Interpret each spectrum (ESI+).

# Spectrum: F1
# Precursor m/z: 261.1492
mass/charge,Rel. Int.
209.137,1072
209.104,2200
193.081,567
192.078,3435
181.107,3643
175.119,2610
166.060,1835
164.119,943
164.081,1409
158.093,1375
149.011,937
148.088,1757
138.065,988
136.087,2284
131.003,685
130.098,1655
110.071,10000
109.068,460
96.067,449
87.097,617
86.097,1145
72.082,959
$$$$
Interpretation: Small ions: 130.098 C5H12N3O+, 110.071 C5H8N3+, 86.097 C5H12N+. No formula scored well. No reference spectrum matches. RT = 3.0 min

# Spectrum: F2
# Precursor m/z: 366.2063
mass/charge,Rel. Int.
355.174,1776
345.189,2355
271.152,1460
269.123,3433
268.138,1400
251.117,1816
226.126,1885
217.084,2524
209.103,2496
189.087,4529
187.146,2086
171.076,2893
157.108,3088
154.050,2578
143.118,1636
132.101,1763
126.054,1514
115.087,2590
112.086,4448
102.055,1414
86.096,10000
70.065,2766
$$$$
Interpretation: Small ions: 157.108 C6H13N4O+, 154.050 C7H8NO3+, 143.118 C7H15N2O+, 115.087 C5H11N2O+, 102.055 C4H8NO2+, 86.096 C5H12N+, 70.065 C4H8N+. No formula scored well. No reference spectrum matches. RT = 3.4 min

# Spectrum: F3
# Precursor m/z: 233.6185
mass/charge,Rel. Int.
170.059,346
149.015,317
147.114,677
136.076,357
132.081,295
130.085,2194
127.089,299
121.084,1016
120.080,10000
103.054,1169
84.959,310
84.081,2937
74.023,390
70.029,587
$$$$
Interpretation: No formula scored well. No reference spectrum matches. RT = 0.6 min

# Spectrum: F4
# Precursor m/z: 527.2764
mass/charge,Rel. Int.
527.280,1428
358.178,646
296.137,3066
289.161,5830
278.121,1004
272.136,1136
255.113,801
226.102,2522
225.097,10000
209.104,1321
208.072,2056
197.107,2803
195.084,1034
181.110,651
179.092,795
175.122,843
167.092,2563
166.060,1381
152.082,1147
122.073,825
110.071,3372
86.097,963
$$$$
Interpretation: Small ions: 166.060 C7H8N3O2+, 152.082 C7H10N3O+, 110.071 C5H8N3+. No formula scored well. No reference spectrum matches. RT = 3.1 min

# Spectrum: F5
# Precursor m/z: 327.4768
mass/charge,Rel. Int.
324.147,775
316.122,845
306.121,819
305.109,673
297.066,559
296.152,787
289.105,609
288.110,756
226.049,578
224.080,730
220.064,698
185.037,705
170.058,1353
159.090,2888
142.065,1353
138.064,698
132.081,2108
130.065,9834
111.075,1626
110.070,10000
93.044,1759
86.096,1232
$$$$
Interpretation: Small ions: 93.044 C5H5N2+, 86.096 C5H12N+. No formula scored well. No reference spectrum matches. RT = 4.0 min

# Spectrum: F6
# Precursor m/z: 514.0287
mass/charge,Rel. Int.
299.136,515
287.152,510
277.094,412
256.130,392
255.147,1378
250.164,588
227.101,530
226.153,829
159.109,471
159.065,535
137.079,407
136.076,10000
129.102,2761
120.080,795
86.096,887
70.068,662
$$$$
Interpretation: Small ions: 159.065 C7H11O4+, 136.076 C8H10NO+, 120.080 C8H10N+, 86.096 C5H12N+. No formula scored well. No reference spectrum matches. RT = 3.9 min

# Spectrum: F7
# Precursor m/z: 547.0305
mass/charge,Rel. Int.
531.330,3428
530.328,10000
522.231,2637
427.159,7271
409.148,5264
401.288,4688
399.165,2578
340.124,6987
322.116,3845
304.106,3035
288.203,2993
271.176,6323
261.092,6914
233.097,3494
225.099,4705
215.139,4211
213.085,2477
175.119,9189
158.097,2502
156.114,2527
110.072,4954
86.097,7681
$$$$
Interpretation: Small ions: 158.097 C11H12N+, 86.097 C5H12N+. No formula scored well. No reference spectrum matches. RT = 4.5 min

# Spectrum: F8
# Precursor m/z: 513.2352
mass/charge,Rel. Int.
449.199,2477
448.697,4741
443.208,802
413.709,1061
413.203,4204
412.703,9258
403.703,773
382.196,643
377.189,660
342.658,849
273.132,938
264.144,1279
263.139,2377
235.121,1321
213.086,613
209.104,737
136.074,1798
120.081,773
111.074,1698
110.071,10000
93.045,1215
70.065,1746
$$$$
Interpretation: Small ions: 120.081 C8H10N+, 110.071 C5H8N3+, 93.045 C5H5N2+, 70.065 C4H8N+. No formula scored well. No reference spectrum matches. RT = 4.5 min

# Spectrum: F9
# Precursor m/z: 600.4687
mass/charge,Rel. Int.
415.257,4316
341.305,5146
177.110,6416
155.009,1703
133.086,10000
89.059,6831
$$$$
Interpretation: Composition C30H66NO10+; not identified further. This scan alone may not settle the call. RT = 7.7 min

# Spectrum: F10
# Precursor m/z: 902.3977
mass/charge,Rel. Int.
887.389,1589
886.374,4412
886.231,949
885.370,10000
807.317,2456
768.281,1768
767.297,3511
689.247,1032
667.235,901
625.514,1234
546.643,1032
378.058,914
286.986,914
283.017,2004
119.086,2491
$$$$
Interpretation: Losses from the precursor: NH3 to 885.370. Small ions: 119.086 C9H11+. No formula scored well. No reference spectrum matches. RT = 9.6 min

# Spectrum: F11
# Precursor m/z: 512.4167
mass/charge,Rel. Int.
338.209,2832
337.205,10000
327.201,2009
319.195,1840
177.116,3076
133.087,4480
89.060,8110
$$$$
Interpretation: Composition C26H58NO8+; not identified further. This scan alone may not settle the call. RT = 7.7 min

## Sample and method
Organism or sample type: Homo sapiens
Mass spectrometer: maXis
Material: blood plasma
Clinical group: HIV-, Lifetime MDD
Title: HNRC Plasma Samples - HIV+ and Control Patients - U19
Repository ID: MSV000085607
